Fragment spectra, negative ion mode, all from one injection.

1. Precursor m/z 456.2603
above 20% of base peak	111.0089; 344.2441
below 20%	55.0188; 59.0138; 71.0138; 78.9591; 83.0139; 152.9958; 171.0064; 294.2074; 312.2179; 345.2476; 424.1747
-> Losses from the precursor: C6H10O5 to 294.2074. Low-mass fragments fit 111.0089 C5H3O3-, 83.0139 C4H3O2-, 55.0188 C3H3O-. No confident formula. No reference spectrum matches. Energy setting: 27.5.

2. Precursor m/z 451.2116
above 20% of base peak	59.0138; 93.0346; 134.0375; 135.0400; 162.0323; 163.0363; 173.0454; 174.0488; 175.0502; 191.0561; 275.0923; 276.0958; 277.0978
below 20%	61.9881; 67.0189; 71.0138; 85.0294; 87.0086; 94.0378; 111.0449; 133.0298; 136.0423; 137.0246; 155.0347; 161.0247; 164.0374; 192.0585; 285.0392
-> Low-mass fragments fit 137.0246 C7H5O3-, 93.0346 C6H5O-, 87.0086 C3H3O3-, 85.0294 C4H5O2-, 71.0138 C3H3O2-, 67.0189 C4H3O-, 59.0138 C2H3O2-. Commonly read as 93.0346 (phenolate), though other structures fit. No confident formula. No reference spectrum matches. Energy setting: 27.5.

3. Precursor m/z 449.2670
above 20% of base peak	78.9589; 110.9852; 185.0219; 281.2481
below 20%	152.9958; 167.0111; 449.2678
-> Tentatively CCCCCCCCC=CCCCCCCCC(=O)OCC(O)COP(=O)(O)OC or a related isomer (C22H43O7P, [M-H]-). Likely class: Glycerophospholipids. (p = 0.64). Energy setting: 27.5.
Annotated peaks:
  78.9589 O3P-
  110.9852 CH4O4P-
  185.0219 C4H10O6P-
  449.2678 C22H42O7P- precursor
Ranked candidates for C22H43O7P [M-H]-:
  CCCCCCCCC=CCCCCCCCC(=O)OCC(O)COP(=O)(O)OC: 0.64
  CCCCCCCCC=CCCCCCCCC(=O)OC(CO)COP(=O)(O)OC: 0.12
  (2-methoxy-3-phosphonooxypropyl) (Z)-octadec-9-enoate, CCCCCCCCC=CCCCCCCCC(=O)OCC(COP(=O)(O)O)OC: 0.07
  something else: 0.17

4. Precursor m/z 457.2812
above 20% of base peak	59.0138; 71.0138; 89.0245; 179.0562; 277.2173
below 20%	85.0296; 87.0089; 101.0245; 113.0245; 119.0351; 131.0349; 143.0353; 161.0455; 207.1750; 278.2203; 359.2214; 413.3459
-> Tentative composition C24H41O8-. Likely class: Fatty Acyls. (p = 0.76). Energy setting: 27.5.
Annotated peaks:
  59.0138 C2H3O2-
  71.0138 C3H3O2-
  87.0089 C3H3O3-
  89.0245 C3H5O3-
  101.0245 C4H5O3-
  113.0245 C5H5O3-
  119.0351 C4H7O4-
  161.0455 C6H9O5-
  179.0562 C6H11O6-
  277.2173 C18H29O2- loss of C6H12O6

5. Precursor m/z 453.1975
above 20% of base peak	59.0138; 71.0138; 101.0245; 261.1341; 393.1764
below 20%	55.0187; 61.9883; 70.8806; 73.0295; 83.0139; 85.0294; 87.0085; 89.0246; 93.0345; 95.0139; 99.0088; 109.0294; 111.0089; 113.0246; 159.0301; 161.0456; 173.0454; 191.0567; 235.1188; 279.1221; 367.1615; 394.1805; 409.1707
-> Ion C19H33O12-, likely [M+CH3COO]- of C17H30O10; structure open. (p = 0.84). Energy setting: 27.5.
Annotated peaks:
  59.0138 C2H3O2-
  71.0138 C3H3O2-
  73.0295 C3H5O2-
  83.0139 C4H3O2-
  85.0294 C4H5O2-
  87.0085 C3H3O3-
  89.0246 C3H5O3-
  93.0345 C6H5O-
  99.0088 C4H3O3-
  101.0245 C4H5O3-
  113.0246 C5H5O3-
  159.0301 C6H7O5-
  161.0456 C6H9O5-
  173.0454 C7H9O5-
  191.0567 C7H11O6-
  235.1188 C10H19O6-
  367.1615 C15H27O10- loss of C4H6O2

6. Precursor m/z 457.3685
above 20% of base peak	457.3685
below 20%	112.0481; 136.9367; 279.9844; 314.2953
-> Tentative composition C30H49O3-. Energy setting: 27.5.

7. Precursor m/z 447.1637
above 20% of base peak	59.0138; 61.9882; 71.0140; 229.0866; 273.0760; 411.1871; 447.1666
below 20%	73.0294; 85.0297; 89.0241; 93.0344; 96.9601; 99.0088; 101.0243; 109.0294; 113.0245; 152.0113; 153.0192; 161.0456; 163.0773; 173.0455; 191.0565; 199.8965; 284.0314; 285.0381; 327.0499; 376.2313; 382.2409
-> Losses from the precursor: HCl to 411.1871. Low-mass fragments fit 113.0245 C5H5O3-, 109.0294 C6H5O2-, 101.0243 C4H5O3-, 99.0088 C4H3O3-, 93.0344 C6H5O-, 85.0297 C4H5O2-, 73.0294 C3H5O2-, 71.0140 C3H3O2-, 59.0138 C2H3O2-. No confident formula. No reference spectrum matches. Energy setting: 27.5.

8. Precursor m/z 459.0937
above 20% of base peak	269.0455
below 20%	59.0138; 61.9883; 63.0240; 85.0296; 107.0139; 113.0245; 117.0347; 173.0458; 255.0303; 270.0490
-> Tentatively Apigenin 7-O-methylglucuronide, COC(=O)C1OC(Oc2cc(O)c3c(=O)cc(-c4ccc(O)cc4)oc3c2)C(O)C(O)C1O or a related isomer (C22H20O11, [M-H]-). Likely class: Flavonoids. (p = 0.52). Energy setting: 27.5.
Annotated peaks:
  59.0138 C2H3O2-
  117.0347 C8H5O-
  269.0455 C15H9O5- loss of C7H10O6
Ranked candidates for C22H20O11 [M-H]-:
  Apigenin 7-O-methylglucuronide, COC(=O)C1OC(Oc2cc(O)c3c(=O)cc(-c4ccc(O)cc4)oc3c2)C(O)C(O)C1O: 0.15
  COC1C(C(=O)O)OC(Oc2cc(O)c3c(=O)cc(-c4ccc(O)cc4)oc3c2)C(O)C1O (in silico): 0.05
  something else: 0.80

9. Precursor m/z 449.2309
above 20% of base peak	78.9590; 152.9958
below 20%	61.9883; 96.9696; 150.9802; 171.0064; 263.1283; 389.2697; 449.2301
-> Tentatively the lipid LPA 18:2;O (C21H39O8P, [M-H]-). (p = 0.93). Energy setting: 27.5.
Annotated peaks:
  78.9590 O3P-
  96.9696 H2O4P-
  152.9958 C3H6O5P-
  171.0064 C3H8O6P-
  449.2301 C21H38O8P- precursor

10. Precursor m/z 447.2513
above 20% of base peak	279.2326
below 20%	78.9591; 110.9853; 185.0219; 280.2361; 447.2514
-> The ion is C22H40O7P-. Energy setting: 27.5.

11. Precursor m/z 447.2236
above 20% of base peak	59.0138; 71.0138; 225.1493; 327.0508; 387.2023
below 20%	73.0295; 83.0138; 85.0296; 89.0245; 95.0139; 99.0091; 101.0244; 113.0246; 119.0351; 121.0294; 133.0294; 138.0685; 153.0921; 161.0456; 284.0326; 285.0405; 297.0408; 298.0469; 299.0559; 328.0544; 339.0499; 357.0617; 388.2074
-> Tentative composition C21H35O10-. The call may need more than this one scan. Energy setting: 27.5.

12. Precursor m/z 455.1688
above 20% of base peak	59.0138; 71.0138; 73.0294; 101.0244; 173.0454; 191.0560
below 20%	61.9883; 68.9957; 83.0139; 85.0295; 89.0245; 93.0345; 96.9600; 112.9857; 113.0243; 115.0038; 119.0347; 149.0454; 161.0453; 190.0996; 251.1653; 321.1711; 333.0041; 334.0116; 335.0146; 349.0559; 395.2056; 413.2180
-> Low-mass fragments fit 115.0038 C4H3O4-, 113.0243 C5H5O3-, 101.0244 C4H5O3-, 93.0345 C6H5O-, 89.0245 C3H5O3-, 85.0295 C4H5O2-, 83.0139 C4H3O2-, 73.0294 C3H5O2-, 71.0138 C3H3O2-, 59.0138 C2H3O2-. No confident formula. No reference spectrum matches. Energy setting: 27.5.

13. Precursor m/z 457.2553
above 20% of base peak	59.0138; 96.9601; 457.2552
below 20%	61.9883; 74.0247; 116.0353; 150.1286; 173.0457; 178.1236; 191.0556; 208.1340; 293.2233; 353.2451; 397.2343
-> Low-mass fragments fit 116.0353 C4H6NO3-, 74.0247 C2H4NO2-, 59.0138 C2H3O2-. No confident formula. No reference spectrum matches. Energy setting: 27.5.

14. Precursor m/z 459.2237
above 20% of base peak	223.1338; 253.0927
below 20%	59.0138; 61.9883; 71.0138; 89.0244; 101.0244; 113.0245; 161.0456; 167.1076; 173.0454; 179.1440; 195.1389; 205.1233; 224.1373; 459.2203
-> Ion C22H35O10-, likely [M-H]- of C22H36O10; structure open. (p = 0.86). Energy setting: 27.5.
Annotated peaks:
  59.0138 C2H3O2-
  71.0138 C3H3O2-
  89.0244 C3H5O3-
  101.0244 C4H5O3-
  173.0454 C7H9O5-
  195.1389 C12H19O2-
  205.1233 C13H17O2-
  223.1338 C13H19O3-
  253.0927 C9H17O8-
  459.2203 C22H35O10- precursor

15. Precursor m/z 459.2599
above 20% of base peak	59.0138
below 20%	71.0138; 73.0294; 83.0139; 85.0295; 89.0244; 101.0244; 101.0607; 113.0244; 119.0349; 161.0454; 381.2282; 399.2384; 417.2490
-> Ion C23H39O9-, likely [M-H]- of C23H40O9; structure open. (p = 0.74). Energy setting: 27.5.
Annotated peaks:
  59.0138 C2H3O2-
  71.0138 C3H3O2-
  73.0294 C3H5O2-
  85.0295 C4H5O2-
  89.0244 C3H5O3-
  101.0244 C4H5O3-
  113.0244 C5H5O3-
  161.0454 C6H9O5-

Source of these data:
Source given for the study: Broussonetia papyrifera
Mass spectrometer: Q Exactive
Project: Reference metabolome of Broussonetia papyrifera, several tissues, redundant spectra removed
